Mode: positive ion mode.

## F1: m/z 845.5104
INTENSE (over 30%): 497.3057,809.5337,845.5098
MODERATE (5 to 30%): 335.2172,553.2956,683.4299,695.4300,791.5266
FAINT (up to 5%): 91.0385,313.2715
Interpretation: Losses from the precursor: HCl to 809.5337. Fragments with one fitting formula: 91.0385 C3H7O3+. tR 716 s.

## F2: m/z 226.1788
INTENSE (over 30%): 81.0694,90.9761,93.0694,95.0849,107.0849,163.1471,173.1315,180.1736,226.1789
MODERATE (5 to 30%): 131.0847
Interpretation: Ion formula C13H24NO2+; adduct and structure open. tR 706 s.
Peaks: 226.1789 C13H24NO2+ precursor | 180.1736 C12H22N+ (CH2O2 lost) | 173.1315 C13H17+ (2 H2O + NH3 lost) | 163.1471 C12H19+ (CH5NO2 lost) | 131.0847 C10H11+ (C3H13NO2 lost) | 107.0849 C8H11+ | 95.0849 C7H11+ | 93.0694 C7H9+ | 81.0694 C6H9+

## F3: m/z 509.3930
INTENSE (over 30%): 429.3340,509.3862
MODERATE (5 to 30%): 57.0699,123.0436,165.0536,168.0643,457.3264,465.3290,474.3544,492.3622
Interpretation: Fragments with one fitting formula: 168.0643 C8H10NO3+, 123.0436 C7H7O2+, 57.0699 C4H9+. tR 713 s.

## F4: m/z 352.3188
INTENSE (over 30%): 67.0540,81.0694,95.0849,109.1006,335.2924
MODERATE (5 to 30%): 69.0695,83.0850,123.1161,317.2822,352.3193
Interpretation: Tentatively the lipid FA 22:3 (C22H38O2, [M+NH4]+). tR 711 s.
Peaks: 352.3193 C22H42NO2+ precursor | 335.2924 C22H39O2+ (NH3 lost) | 317.2822 C22H37O+ (H2O + NH3 lost) | 123.1161 C9H15+ | 109.1006 C8H13+ | 95.0849 C7H11+ | 83.0850 C6H11+ | 81.0694 C6H9+ | 69.0695 C5H9+ | 67.0540 C5H7+

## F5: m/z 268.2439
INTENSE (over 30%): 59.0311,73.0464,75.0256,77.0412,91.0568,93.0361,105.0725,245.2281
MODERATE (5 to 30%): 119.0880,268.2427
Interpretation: Unknown. tR 692 s.

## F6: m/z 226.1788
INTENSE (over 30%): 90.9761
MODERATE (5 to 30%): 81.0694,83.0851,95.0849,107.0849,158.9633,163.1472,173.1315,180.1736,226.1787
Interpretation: Ion formula probably C13H24NO2+. tR 712 s.

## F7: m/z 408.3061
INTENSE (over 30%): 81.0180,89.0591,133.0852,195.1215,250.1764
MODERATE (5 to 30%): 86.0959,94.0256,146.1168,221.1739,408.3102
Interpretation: Ion formula probably C22H43NNaO4+. tR 686 s.
Peaks: 408.3102 C22H43NNaO4+ precursor | 250.1764 C13H25NNaO2+ | 221.1739 C11H25O4+ | 146.1168 C7H16NO2+ | 94.0256 C3H5NNaO+ | 86.0959 C5H12N+ | 81.0180 CH5O4+

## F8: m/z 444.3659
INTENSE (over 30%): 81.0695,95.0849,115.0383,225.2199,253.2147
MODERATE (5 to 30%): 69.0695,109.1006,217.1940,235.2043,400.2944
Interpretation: Likely formula C25H46O5 ([M+NH4]+, ion C25H50NO5+). A better scan would help confirm this. tR 694 s.
Peaks: 253.2147 C16H29O2+ | 235.2043 C16H27O+ | 225.2199 C15H29O+ | 217.1940 C16H25+ | 115.0383 C5H7O3+ | 109.1006 C8H13+ | 95.0849 C7H11+ | 81.0695 C6H9+ | 69.0695 C5H9+

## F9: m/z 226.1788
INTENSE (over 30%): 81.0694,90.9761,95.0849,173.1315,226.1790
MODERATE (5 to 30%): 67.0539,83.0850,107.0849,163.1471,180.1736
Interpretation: Ion formula C13H24NO2+; adduct and structure open. tR 719 s.
Peaks: 226.1790 C13H24NO2+ precursor | 180.1736 C12H22N+ (CH2O2 lost) | 173.1315 C13H17+ (2 H2O + NH3 lost) | 163.1471 C12H19+ (CH5NO2 lost) | 107.0849 C8H11+ | 95.0849 C7H11+ | 83.0850 C6H11+ | 81.0694 C6H9+ | 67.0539 C5H7+

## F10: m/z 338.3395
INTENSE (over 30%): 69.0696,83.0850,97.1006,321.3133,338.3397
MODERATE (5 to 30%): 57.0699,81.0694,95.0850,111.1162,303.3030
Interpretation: Likely formula C22H43NO ([M+H]+, ion C22H44NO+). Class: Fatty Acyls. tR 695 s.
Peaks: 338.3397 C22H44NO+ precursor | 321.3133 C22H41O+ (NH3 lost) | 303.3030 C22H39+ (H2O + NH3 lost) | 111.1162 C8H15+ | 97.1006 C7H13+ | 95.0850 C7H11+ | 83.0850 C6H11+ | 81.0694 C6H9+ | 69.0696 C5H9+ | 57.0699 C4H9+

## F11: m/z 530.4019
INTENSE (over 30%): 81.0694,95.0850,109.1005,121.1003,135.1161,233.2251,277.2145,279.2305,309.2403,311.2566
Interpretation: Likely formula C29H52O7 ([M+NH4]+, ion C29H56NO7+). tR 683 s.
Peaks: 311.2566 C19H35O3+ | 309.2403 C19H33O3+ | 279.2305 C18H31O2+ | 277.2145 C18H29O2+ | 233.2251 C17H29+ | 135.1161 C10H15+ | 121.1003 C9H13+ | 109.1005 C8H13+ | 95.0850 C7H11+ | 81.0694 C6H9+

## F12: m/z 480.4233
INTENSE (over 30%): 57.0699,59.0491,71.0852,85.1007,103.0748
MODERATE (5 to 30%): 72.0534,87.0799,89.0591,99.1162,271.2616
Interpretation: Tentatively CCCCCCCCCCCCCOCC(C)OCC(C)OCC(C)OCCOCCO or a related isomer (C26H54O6, [M+NH4]+). Class: Organooxygen compounds. tR 696 s.
Peaks: 103.0748 C5H11O2+ | 99.1162 C7H15+ | 87.0799 C5H11O+ | 85.1007 C6H13+ | 71.0852 C5H11+ | 59.0491 C3H7O+ | 57.0699 C4H9+
Candidates for C26H54O6 [M+NH4]+, with the chance of each: CCCCCCCCCCCCCOCC(C)OCC(C)OCC(C)OCCOCCO: 26% | CCCCCCCCCCCCCCOCC(C)OCC(C)OCCOCCOCCO: 5% | other: 69%

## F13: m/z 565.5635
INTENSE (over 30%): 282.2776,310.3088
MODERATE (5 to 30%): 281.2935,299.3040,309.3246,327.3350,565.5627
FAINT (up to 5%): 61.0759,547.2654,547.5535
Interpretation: Likely N-[2-(hexadecanoylamino)ethyl]octadecanamide, CCCCCCCCCCCCCCCCCC(=O)NCCNC(=O)CCCCCCCCCCCCCCC or a close isomer (C36H72N2O2, [M+H]+). Class: Fatty Acyls. tR 689 s.
Peaks: 565.5627 C36H73N2O2+ precursor | 327.3350 C20H43N2O+ | 310.3088 C20H40NO+ | 309.3246 C20H41N2+ | 299.3040 C18H39N2O+ | 282.2776 C18H36NO+ | 281.2935 C18H37N2+
Candidates for C36H72N2O2 [M+H]+, with the chance of each: N-[2-(hexadecanoylamino)ethyl]octadecanamide, CCCCCCCCCCCCCCCCCC(=O)NCCNC(=O)CCCCCCCCCCCCCCC: 73% | other: 27%

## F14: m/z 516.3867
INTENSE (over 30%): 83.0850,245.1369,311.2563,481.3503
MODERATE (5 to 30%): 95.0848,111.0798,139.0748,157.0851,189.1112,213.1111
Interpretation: Ion formula probably C28H54NO7+. tR 689 s.
Peaks: 481.3503 C28H49O6+ (H2O + NH3 lost) | 311.2563 C19H35O3+ | 245.1369 C12H21O5+ | 213.1111 C11H17O4+ | 189.1112 C9H17O4+ | 157.0851 C8H13O3+ | 139.0748 C8H11O2+ | 111.0798 C7H11O+ | 95.0848 C7H11+ | 83.0850 C6H11+

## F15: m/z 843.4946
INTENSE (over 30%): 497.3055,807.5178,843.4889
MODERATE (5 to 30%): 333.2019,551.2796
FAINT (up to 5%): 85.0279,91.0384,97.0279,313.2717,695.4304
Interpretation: Losses from the precursor: HCl to 807.5178. Fragments with one fitting formula: 91.0384 C3H7O3+, 85.0279 C4H5O2+. tR 704 s.

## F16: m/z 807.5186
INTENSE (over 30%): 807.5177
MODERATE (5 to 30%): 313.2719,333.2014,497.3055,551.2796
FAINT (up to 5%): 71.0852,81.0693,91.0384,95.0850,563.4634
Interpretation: Ion formula probably C43H76NaO12+. tR 718 s.
Peaks: 807.5177 C43H76NaO12+ precursor | 563.4634 C35H63O5+ | 551.2796 C27H44NaO10+ | 497.3055 C25H46NaO8+ | 333.2014 C18H30NaO4+ | 313.2719 C19H37O3+ | 95.0850 C7H11+ | 91.0384 C3H7O3+ | 81.0693 C6H9+ | 71.0852 C5H11+

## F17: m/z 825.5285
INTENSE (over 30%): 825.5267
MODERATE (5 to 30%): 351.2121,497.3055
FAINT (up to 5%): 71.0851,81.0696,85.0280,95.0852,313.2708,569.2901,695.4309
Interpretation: Fragments with one fitting formula: 95.0852 C7H11+, 85.0280 C4H5O2+, 81.0696 C6H9+, 71.0851 C5H11+. tR 694 s.

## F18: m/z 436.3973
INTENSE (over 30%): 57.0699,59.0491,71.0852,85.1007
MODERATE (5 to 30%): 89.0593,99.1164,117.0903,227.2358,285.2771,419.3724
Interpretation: Tentatively CCCCCCCCCCCCOCC(C)OCC(C)OCC(C)OCC(C)O or a related isomer (C24H50O5, [M+NH4]+). Class: Organooxygen compounds. tR 703 s.
Peaks: 227.2358 C15H31O+ | 117.0903 C6H13O2+ | 99.1164 C7H15+ | 85.1007 C6H13+ | 71.0852 C5H11+ | 59.0491 C3H7O+ | 57.0699 C4H9+
Candidates for C24H50O5 [M+NH4]+, with the chance of each: CCCCCCCCCCCCOCC(C)OCC(C)OCC(C)OCC(C)O: 44% | 2-[2-[2-(2-dodecoxypropoxy)propoxy]propoxy]propan-1-ol, CCCCCCCCCCCCOC(C)COC(C)COC(C)COC(C)CO: 21% | other: 35%

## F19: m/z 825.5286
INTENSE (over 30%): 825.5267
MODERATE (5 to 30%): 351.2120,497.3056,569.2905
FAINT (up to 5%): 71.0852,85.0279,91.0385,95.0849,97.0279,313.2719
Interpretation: Fragments with one fitting formula: 97.0279 C5H5O2+, 95.0849 C7H11+, 91.0385 C3H7O3+, 85.0279 C4H5O2+, 71.0852 C5H11+. tR 689 s.

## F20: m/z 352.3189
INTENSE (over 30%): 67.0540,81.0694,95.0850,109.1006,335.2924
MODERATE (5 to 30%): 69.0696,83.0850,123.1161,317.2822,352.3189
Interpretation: Tentatively the lipid FA 22:3 (C22H38O2, [M+NH4]+). tR 693 s.
Peaks: 352.3189 C22H42NO2+ precursor | 335.2924 C22H39O2+ (NH3 lost) | 317.2822 C22H37O+ (H2O + NH3 lost) | 123.1161 C9H15+ | 109.1006 C8H13+ | 95.0850 C7H11+ | 83.0850 C6H11+ | 81.0694 C6H9+ | 69.0696 C5H9+ | 67.0540 C5H7+

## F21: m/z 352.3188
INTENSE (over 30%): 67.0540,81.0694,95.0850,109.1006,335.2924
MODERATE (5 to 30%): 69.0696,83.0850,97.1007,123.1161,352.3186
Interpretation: Tentatively the lipid FA 22:3 (C22H38O2, [M+NH4]+). tR 717 s.
Peaks: 352.3186 C22H42NO2+ precursor | 335.2924 C22H39O2+ (NH3 lost) | 123.1161 C9H15+ | 109.1006 C8H13+ | 97.1007 C7H13+ | 95.0850 C7H11+ | 83.0850 C6H11+ | 81.0694 C6H9+ | 69.0696 C5H9+ | 67.0540 C5H7+

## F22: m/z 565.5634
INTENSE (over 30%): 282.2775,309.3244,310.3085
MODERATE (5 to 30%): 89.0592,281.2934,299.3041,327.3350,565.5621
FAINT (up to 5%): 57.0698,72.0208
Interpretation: Likely N-[2-(hexadecanoylamino)ethyl]octadecanamide, CCCCCCCCCCCCCCCCCC(=O)NCCNC(=O)CCCCCCCCCCCCCCC or a close isomer (C36H72N2O2, [M+H]+). Class: Fatty Acyls. tR 711 s.
Peaks: 565.5621 C36H73N2O2+ precursor | 327.3350 C20H43N2O+ | 310.3085 C20H40NO+ | 309.3244 C20H41N2+ | 299.3041 C18H39N2O+ | 282.2775 C18H36NO+ | 281.2934 C18H37N2+
Candidates for C36H72N2O2 [M+H]+, with the chance of each: N-[2-(hexadecanoylamino)ethyl]octadecanamide, CCCCCCCCCCCCCCCCCC(=O)NCCNC(=O)CCCCCCCCCCCCCCC: 73% | other: 27%

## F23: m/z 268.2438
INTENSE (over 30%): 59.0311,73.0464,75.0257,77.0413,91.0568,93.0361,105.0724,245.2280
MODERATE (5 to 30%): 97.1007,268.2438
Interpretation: Unknown. tR 682 s.

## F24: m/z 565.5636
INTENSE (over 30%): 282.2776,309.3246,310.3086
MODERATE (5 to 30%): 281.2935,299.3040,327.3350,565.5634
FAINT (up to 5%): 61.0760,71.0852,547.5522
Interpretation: Likely N-[2-(hexadecanoylamino)ethyl]octadecanamide, CCCCCCCCCCCCCCCCCC(=O)NCCNC(=O)CCCCCCCCCCCCCCC or a close isomer (C36H72N2O2, [M+H]+). Class: Fatty Acyls. tR 700 s.
Peaks: 565.5634 C36H73N2O2+ precursor | 327.3350 C20H43N2O+ | 310.3086 C20H40NO+ | 309.3246 C20H41N2+ | 299.3040 C18H39N2O+ | 282.2776 C18H36NO+ | 281.2935 C18H37N2+
Candidates for C36H72N2O2 [M+H]+, with the chance of each: N-[2-(hexadecanoylamino)ethyl]octadecanamide, CCCCCCCCCCCCCCCCCC(=O)NCCNC(=O)CCCCCCCCCCCCCCC: 73% | other: 27%

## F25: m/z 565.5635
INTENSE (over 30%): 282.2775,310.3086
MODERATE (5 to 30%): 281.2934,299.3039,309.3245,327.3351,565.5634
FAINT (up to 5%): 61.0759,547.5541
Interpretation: Likely N-[2-(hexadecanoylamino)ethyl]octadecanamide, CCCCCCCCCCCCCCCCCC(=O)NCCNC(=O)CCCCCCCCCCCCCCC or a close isomer (C36H72N2O2, [M+H]+). Class: Fatty Acyls. tR 695 s.
Peaks: 565.5634 C36H73N2O2+ precursor | 327.3351 C20H43N2O+ | 310.3086 C20H40NO+ | 309.3245 C20H41N2+ | 299.3039 C18H39N2O+ | 282.2775 C18H36NO+ | 281.2934 C18H37N2+
Candidates for C36H72N2O2 [M+H]+, with the chance of each: N-[2-(hexadecanoylamino)ethyl]octadecanamide, CCCCCCCCCCCCCCCCCC(=O)NCCNC(=O)CCCCCCCCCCCCCCC: 73% | other: 27%

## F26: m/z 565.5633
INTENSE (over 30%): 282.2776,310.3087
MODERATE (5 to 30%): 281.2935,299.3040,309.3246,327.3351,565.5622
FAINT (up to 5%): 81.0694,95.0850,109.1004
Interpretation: Likely N-[2-(hexadecanoylamino)ethyl]octadecanamide, CCCCCCCCCCCCCCCCCC(=O)NCCNC(=O)CCCCCCCCCCCCCCC or a close isomer (C36H72N2O2, [M+H]+). Class: Fatty Acyls. tR 683 s.
Peaks: 565.5622 C36H73N2O2+ precursor | 327.3351 C20H43N2O+ | 310.3087 C20H40NO+ | 309.3246 C20H41N2+ | 299.3040 C18H39N2O+ | 282.2776 C18H36NO+ | 281.2935 C18H37N2+
Candidates for C36H72N2O2 [M+H]+, with the chance of each: N-[2-(hexadecanoylamino)ethyl]octadecanamide, CCCCCCCCCCCCCCCCCC(=O)NCCNC(=O)CCCCCCCCCCCCCCC: 73% | other: 27%

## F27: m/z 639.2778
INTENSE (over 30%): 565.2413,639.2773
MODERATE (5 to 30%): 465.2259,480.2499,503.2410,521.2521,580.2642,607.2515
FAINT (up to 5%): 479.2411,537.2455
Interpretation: Ion formula probably C36H39N4O7+. tR 675 s.
Peaks: 639.2773 C36H39N4O7+ precursor | 607.2515 C35H35N4O6+ (CH4O lost) | 580.2642 C34H36N4O5+• | 565.2413 C33H33N4O5+ (C3H6O2 lost) | 521.2521 C32H33N4O3+ | 480.2499 C32H34NO3+ | 465.2259 C29H29N4O2+

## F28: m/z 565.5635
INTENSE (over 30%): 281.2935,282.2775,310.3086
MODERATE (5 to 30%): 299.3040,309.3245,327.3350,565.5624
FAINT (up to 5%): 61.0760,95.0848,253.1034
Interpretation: Likely N-[2-(hexadecanoylamino)ethyl]octadecanamide, CCCCCCCCCCCCCCCCCC(=O)NCCNC(=O)CCCCCCCCCCCCCCC or a close isomer (C36H72N2O2, [M+H]+). Class: Fatty Acyls. tR 706 s.
Peaks: 565.5624 C36H73N2O2+ precursor | 327.3350 C20H43N2O+ | 310.3086 C20H40NO+ | 309.3245 C20H41N2+ | 299.3040 C18H39N2O+ | 282.2775 C18H36NO+ | 281.2935 C18H37N2+
Candidates for C36H72N2O2 [M+H]+, with the chance of each: N-[2-(hexadecanoylamino)ethyl]octadecanamide, CCCCCCCCCCCCCCCCCC(=O)NCCNC(=O)CCCCCCCCCCCCCCC: 73% | other: 27%

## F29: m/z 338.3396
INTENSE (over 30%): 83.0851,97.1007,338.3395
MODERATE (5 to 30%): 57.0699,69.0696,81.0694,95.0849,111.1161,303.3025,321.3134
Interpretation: Likely formula C22H43NO ([M+H]+, ion C22H44NO+). Class: Fatty Acyls. tR 712 s.
Peaks: 338.3395 C22H44NO+ precursor | 321.3134 C22H41O+ (NH3 lost) | 303.3025 C22H39+ (H2O + NH3 lost) | 111.1161 C8H15+ | 97.1007 C7H13+ | 95.0849 C7H11+ | 83.0851 C6H11+ | 81.0694 C6H9+ | 69.0696 C5H9+ | 57.0699 C4H9+

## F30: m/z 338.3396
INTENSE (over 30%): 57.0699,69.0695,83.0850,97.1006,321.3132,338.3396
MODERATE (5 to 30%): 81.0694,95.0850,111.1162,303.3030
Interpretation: Likely formula C22H43NO ([M+H]+, ion C22H44NO+). Class: Fatty Acyls. tR 706 s.
Peaks: 338.3396 C22H44NO+ precursor | 321.3132 C22H41O+ (NH3 lost) | 303.3030 C22H39+ (H2O + NH3 lost) | 111.1162 C8H15+ | 97.1006 C7H13+ | 95.0850 C7H11+ | 83.0850 C6H11+ | 81.0694 C6H9+ | 69.0695 C5H9+ | 57.0699 C4H9+

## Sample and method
Source given for the study: environmental samples
Study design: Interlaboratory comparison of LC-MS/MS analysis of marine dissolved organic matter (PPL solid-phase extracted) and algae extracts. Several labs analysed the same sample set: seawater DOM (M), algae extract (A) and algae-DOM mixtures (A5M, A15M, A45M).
Sample: method: laboratory 30; material: algae extract; extract: PPL solid-phase extraction
Title: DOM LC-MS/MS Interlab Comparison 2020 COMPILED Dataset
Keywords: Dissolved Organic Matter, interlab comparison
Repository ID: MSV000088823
